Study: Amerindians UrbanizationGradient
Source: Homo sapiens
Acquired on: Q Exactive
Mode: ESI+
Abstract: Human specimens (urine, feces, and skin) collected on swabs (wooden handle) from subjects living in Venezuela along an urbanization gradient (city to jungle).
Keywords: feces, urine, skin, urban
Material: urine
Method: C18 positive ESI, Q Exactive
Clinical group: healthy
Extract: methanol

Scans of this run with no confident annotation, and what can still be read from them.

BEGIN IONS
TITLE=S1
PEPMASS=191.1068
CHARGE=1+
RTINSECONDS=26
69.0704 7 C5H9+
76.0398 6
91.0544 10 C7H7+
105.0700 7 C8H9+ (loss of C4H6O2)
107.0493 9 C7H7O+ (loss of C5H8O)
117.0701 43 C9H9+ (loss of C3H6O2)
130.0655 7
131.0857 23 C10H11+ (loss of C2H4O2)
144.1021 7
145.0523 11
145.0648 7 C10H9O+ (loss of C2H6O)
145.1014 79 C11H13+ (loss of CH2O2)
146.0603 100
163.0756 17 C10H11O2+ (loss of C2H4)
163.1122 10 C11H15O+ (loss of CO)
173.0968 8 C12H13O+ (loss of H2O)
174.0555 6
191.1069 48 precursor
END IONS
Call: Composition C12H15O2+; not identified further. Confidence 1.00.
Chance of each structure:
- Ligustilide, CCCC=C1OC(=O)C2=C1CCC=C2 as [M+H]+, p=0.08
- 2-[4-oxo-5-[(Z)-pent-2-enyl]cyclopent-2-en-1-yl]acetic acid, CCC=CCC1C(=O)C=CC1CC(=O)O as [M+H-H2O]+, p=0.04
- none of these, p=0.88

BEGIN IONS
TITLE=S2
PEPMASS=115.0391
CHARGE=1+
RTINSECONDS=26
53.0393 16 C4H5+ (loss of CH2O3)
55.0185 16 C3H3O+ (loss of C2H4O2)
55.0549 18
56.0501 6
57.0340 4
59.0497 4 C3H7O+ (loss of C2O2)
69.0340 30 C4H5O+ (loss of CH2O2)
69.0704 100
70.0656 5
71.0496 6 C4H7O+ (loss of CO2)
72.0812 5
73.0288 54 C3H5O2+ (loss of C2H2O)
73.0652 22
86.0602 3
87.0443 17 C4H7O2+ (loss of CO)
97.0286 13 C5H5O2+ (loss of H2O)
97.0651 17
115.0392 30 precursor
END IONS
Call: C5H7O3+; most likely C5H6O3 as [M+H]+. No structure assigned. Confidence 0.96.
Chance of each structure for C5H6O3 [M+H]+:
- CC1=C(O)C(=O)CO1, p=0.13
- 2,3,4-Pentanetrione, CC(=O)C(=O)C(C)=O, p=0.04
- none of these, p=0.83

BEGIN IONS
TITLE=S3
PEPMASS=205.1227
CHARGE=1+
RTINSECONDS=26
84.0446 7
91.0544 5 C7H7+
103.0544 8 C8H7+
105.0336 6 C7H5O+
107.0493 28 C7H7O+ (loss of C6H10O)
117.0700 17 C9H9+ (loss of C4H8O2)
119.0856 8 C9H11+ (loss of C4H6O2)
126.0553 11
131.0493 100 C9H7O+ (loss of C4H10O)
131.0859 6 C10H11+ (loss of C3H6O2)
138.0552 7
146.0601 5
159.1171 55 C12H15+ (loss of CH2O2)
160.0760 5
163.0756 76 C10H11O2+ (loss of C3H6)
177.0668 4
177.0910 10 C11H13O2+ (loss of C2H4)
205.1224 13 precursor
END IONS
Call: Composition C13H17O2+; not identified further. Confidence 0.99.
Chance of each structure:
- 2-Hydroxyibuprofen, CC(C(=O)O)c1ccc(CC(C)(C)O)cc1 as [M+H-H2O]+, p=0.28
- 3-Isovalidene-3alpha,4-dihydrophthalide, CC(C)CC=C1OC(=O)C2=CC=CCC12 as [M+H]+, p=0.05
- none of these, p=0.67

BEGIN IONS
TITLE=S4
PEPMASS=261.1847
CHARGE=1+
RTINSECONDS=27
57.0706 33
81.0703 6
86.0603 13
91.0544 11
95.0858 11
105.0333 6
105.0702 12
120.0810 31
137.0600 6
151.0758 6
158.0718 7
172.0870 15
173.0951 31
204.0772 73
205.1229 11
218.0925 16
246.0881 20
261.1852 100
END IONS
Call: Neutral losses: C4H8 to 205.1229. Low-mass fragments fit 105.0702 C8H9+, 95.0858 C7H11+, 91.0544 C7H7+, 81.0703 C6H9+, 57.0706 C4H9+.

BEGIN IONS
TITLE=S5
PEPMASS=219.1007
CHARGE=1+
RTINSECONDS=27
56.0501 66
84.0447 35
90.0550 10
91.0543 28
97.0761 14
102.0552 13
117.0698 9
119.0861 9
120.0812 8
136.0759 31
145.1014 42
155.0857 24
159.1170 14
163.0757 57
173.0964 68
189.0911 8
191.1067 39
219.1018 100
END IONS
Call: Neutral losses: CO to 191.1067, CH2O2 to 173.0964, CH2O2 + H2O to 155.0857, C2H2O3 to 145.1014. Low-mass fragments fit 159.1170 C12H15+, 155.0857 C12H11+, 145.1014 C11H13+, 119.0861 C9H11+, 117.0698 C9H9+, 97.0761 C5H9N2+, 91.0543 C7H7+, 84.0447 C4H6NO+, 56.0501 C3H6N+. Possible markers: 91.0543 (benzyl or tropylium), 84.0447 (glutamate or glutamine fragment).

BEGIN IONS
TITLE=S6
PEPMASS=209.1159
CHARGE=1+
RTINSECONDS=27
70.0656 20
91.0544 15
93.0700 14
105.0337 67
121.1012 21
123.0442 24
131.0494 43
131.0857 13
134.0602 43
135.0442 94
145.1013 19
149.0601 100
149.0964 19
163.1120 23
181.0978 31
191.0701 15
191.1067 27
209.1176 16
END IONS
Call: Low-mass fragments fit 163.1120 C11H15O+, 149.0964 C10H13O+, 145.1013 C11H13+, 131.0857 C10H11+, 123.0442 C7H7O2+, 121.1012 C9H13+, 93.0700 C7H9+, 91.0544 C7H7+, 70.0656 C4H8N+. Possible markers: 70.0656 (proline immonium).

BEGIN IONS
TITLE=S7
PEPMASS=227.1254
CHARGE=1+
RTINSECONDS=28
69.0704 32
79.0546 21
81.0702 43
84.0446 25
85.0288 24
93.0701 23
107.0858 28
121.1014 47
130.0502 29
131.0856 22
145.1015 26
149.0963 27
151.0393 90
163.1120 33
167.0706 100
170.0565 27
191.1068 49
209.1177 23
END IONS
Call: Low-mass fragments fit 69.0704 C5H9+.

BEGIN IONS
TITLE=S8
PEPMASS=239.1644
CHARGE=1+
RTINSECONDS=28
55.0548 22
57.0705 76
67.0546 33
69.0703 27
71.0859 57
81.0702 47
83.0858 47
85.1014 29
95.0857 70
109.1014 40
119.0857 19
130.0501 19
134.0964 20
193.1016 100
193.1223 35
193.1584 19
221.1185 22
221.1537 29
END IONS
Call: Neutral losses: H2O to 221.1537, CH2O2 to 193.1584, C2H6O to 193.1223. Low-mass fragments fit 119.0857 C9H11+, 109.1014 C8H13+, 95.0857 C7H11+, 85.1014 C6H13+, 83.0858 C6H11+, 81.0702 C6H9+, 71.0859 C5H11+, 69.0703 C5H9+, 67.0546 C5H7+, 57.0705 C4H9+, 55.0548 C4H7+.

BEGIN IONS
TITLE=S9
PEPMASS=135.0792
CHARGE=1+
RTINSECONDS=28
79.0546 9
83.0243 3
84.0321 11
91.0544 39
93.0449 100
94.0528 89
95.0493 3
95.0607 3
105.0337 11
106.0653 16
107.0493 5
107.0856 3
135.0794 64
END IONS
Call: Low-mass fragments fit 107.0493 C7H7O+, 106.0653 C7H8N+, 93.0449 C5H5N2+, 91.0544 C7H7+, 79.0546 C6H7+. Possible markers: 91.0544 (benzyl or tropylium).

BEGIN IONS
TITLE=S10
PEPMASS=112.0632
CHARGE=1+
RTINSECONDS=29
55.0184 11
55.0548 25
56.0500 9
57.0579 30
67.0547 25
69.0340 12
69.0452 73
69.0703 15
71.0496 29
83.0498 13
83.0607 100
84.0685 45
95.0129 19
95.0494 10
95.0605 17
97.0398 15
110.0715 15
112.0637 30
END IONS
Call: Neutral losses: CO to 84.0685. Low-mass fragments fit 97.0398 C4H5N2O+, 95.0605 C5H7N2+, 83.0607 C4H7N2+, 83.0498 C5H7O+, 71.0496 C4H7O+, 69.0452 C3H5N2+, 69.0340 C4H5O+, 67.0547 C5H7+, 56.0500 C3H6N+, 55.0548 C4H7+, 55.0184 C3H3O+.

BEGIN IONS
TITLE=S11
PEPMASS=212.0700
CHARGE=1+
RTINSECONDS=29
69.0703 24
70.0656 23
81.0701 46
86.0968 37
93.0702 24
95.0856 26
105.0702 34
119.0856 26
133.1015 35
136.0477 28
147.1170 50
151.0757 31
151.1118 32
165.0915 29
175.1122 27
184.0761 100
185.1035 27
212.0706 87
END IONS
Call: Neutral losses: CO to 184.0761. Low-mass fragments fit 133.1015 C10H13+, 119.0856 C9H11+, 105.0702 C8H9+, 93.0702 C7H9+, 86.0968 C5H12N+, 81.0701 C6H9+, 70.0656 C4H8N+, 69.0703 C5H9+. Possible markers: 70.0656 (proline immonium).

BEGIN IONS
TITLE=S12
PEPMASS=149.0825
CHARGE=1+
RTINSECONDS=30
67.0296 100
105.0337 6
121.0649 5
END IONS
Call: Low-mass fragments fit 67.0296 C3H3N2+. Ranked ion formulas (unconfirmed): C7H9N4+ (42% of fragment height).

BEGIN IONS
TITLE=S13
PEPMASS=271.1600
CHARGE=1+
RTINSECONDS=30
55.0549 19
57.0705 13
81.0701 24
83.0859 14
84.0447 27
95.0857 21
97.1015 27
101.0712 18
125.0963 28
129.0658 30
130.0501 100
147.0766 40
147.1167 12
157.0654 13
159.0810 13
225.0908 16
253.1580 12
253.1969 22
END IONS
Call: Low-mass fragments fit 101.0712 C4H9N2O+, 84.0447 C4H6NO+, 57.0705 C4H9+, 55.0549 C4H7+. Possible markers: 84.0447 (glutamate or glutamine fragment).

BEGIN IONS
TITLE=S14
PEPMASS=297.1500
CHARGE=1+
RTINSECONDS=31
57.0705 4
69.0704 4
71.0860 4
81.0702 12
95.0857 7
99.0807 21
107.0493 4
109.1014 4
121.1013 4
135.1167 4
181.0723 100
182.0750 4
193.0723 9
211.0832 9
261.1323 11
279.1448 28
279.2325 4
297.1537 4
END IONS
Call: Low-mass fragments fit 99.0807 C6H11O+, 95.0857 C7H11+, 81.0702 C6H9+.

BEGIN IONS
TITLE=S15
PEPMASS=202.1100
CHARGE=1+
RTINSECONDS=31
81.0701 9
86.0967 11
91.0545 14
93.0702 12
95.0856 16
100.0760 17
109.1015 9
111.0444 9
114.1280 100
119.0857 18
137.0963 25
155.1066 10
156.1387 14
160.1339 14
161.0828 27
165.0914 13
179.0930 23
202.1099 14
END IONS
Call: Best ion formula, uncertain: C10H12N5+. This scan alone may not settle the call. Much of the strong signal is not assigned to this ion.

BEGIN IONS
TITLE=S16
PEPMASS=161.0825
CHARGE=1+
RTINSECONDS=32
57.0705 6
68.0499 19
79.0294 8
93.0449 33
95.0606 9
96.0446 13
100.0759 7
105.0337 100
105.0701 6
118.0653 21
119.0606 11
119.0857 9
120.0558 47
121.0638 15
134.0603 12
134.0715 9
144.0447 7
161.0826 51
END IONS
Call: Best ion formula, uncertain: C8H9N4+.

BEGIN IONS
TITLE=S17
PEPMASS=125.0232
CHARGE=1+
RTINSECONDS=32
69.0339 29 C4H5O+ (loss of C2O2)
79.0181 100 C5H3O+ (loss of CH2O2)
79.0545 4
84.9599 17
95.0129 18 C5H3O2+ (loss of CH2O)
97.0285 64 C5H5O2+ (loss of CO)
97.0761 5
98.0601 3
102.9704 4
125.0235 75 precursor
END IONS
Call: C6H5O3+; most likely C6H4O3 as [M+H]+. No structure assigned. Confidence 0.73.
Chance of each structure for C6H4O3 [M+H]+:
- 2,5-Furandicarboxaldehyde, O=Cc1ccc(C=O)o1, p=0.06
- 6-oxopyran-3-carbaldehyde, O=Cc1ccc(=O)oc1, p=0.04
- 2-(5-oxofuran-2-ylidene)acetaldehyde, O=CC=C1C=CC(=O)O1, p=0.04
- 7,8-dioxabicyclo[4.2.0]octa-1,3,5-trien-2-ol, Oc1cccc2ooc12, p=0.03
- none of these, p=0.83

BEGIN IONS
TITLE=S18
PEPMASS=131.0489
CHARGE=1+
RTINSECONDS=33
56.0501 4
71.0496 13
72.9375 12
84.0446 12
86.0966 8
87.0042 3
90.9478 6
98.0602 8
103.0544 100 C8H7+ (loss of CO)
104.0576 5
113.9638 9
131.0491 4 precursor
END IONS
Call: Best ion formula, uncertain: C9H7O+. Possibly formed in the source. Confidence 0.70.

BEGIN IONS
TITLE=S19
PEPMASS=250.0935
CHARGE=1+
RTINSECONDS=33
136.0620 100 C5H6N5+
137.0460 30 C5H5N4O+
250.0938 16 precursor
END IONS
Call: C10H12N5O3+; most likely C10H11N5O3 as [M+H]+. No structure assigned. Confidence 0.86.
Chance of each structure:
- Adenosine, Nc1ncnc2c1ncn2C1OC(CO)C(O)C1O as [M+H-H2O]+, p=0.11
- Nc1ncnc2c1ncn2C1OC(CO)=CC1O as [M+H]+, p=0.04
- 2-(6-aminopurin-9-yl)-5-methyl-2,3-dihydrofuran-3,4-diol, CC1=C(O)C(O)C(n2cnc3c(N)ncnc32)O1 as [M+H]+, p=0.04
- none of these, p=0.81

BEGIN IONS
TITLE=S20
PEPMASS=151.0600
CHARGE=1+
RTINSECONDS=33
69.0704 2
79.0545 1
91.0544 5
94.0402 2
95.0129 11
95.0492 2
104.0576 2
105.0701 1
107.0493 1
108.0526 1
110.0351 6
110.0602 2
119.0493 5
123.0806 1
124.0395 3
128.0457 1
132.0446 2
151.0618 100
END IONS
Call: Low-mass fragments fit 110.0351 C4H4N3O+, 94.0402 C4H4N3+.

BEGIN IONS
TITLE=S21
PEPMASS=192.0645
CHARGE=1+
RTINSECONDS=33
70.0292 8 C3H4NO+
71.0496 3
86.0966 4
94.0653 26 C6H8N+ (loss of C4H2O3)
99.0078 15 C4H3O3+ (loss of C6H7N)
104.0496 12 C7H6N+ (loss of C3H4O3)
110.0714 7
132.0445 13 C8H6NO+ (loss of C2H4O2)
145.0764 3
145.1013 3
146.0604 100 C9H8NO+ (loss of CH2O2)
146.0715 13
146.0962 8
150.0552 22 C8H8NO2+ (loss of C2H2O)
164.0707 3
164.0825 3
174.0552 35 C10H8NO2+ (loss of H2O)
192.0655 11 precursor
END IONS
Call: C10H10NO3+; most likely C10H9NO3 as [M+H]+. No structure assigned. Confidence 0.85.

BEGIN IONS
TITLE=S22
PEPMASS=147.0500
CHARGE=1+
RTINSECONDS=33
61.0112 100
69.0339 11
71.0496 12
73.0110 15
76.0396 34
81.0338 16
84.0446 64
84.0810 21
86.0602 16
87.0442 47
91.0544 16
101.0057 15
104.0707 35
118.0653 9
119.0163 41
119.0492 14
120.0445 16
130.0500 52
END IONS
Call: Low-mass fragments fit 76.0396 C2H6NO2+.

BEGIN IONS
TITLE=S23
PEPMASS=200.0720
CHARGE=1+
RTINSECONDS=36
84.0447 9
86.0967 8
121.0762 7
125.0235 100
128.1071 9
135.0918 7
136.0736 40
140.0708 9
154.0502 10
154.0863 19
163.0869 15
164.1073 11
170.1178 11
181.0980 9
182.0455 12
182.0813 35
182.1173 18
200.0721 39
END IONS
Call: Composition C7H15NNaO2S+; not identified further. This ion alone may not settle the call. Much of the strong signal is not assigned to this ion.

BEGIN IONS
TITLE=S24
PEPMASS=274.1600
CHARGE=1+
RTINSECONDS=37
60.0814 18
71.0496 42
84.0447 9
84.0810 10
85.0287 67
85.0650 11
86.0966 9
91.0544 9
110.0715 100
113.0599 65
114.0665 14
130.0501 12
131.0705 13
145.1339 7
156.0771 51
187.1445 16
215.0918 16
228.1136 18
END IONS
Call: Low-mass fragments fit 145.1339 C7H17N2O+, 113.0599 C6H9O2+, 110.0715 C5H8N3+, 91.0544 C7H7+, 86.0966 C5H12N+, 85.0650 C5H9O+, 85.0287 C4H5O2+, 84.0810 C5H10N+, 84.0447 C4H6NO+, 71.0496 C4H7O+, 60.0814 C3H10N+. Possible markers: 110.0715 (histidine immonium), 85.0287 (the acylcarnitine marker).

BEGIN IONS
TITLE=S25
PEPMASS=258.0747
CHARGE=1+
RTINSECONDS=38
72.0812 60 C4H10N+
74.0968 77
84.0445 26 C4H6NO+
84.0811 29 C5H10N+
85.0287 82 C4H5O2+
86.0321 30
86.0966 19
100.0759 45 C5H10NO+
125.0713 29
127.0503 22
130.0501 36 C5H8NO3+
137.0599 18 C8H9O2+
138.0552 100 C7H8NO2+
170.0274 71
178.0501 29 C9H8NO3+ (loss of C3H5NaO)
194.1175 17
239.1405 17
258.0752 64 precursor
END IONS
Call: Best ion formula, uncertain: C12H13NNaO4+. This ion alone may not settle the call. Confidence 0.78.
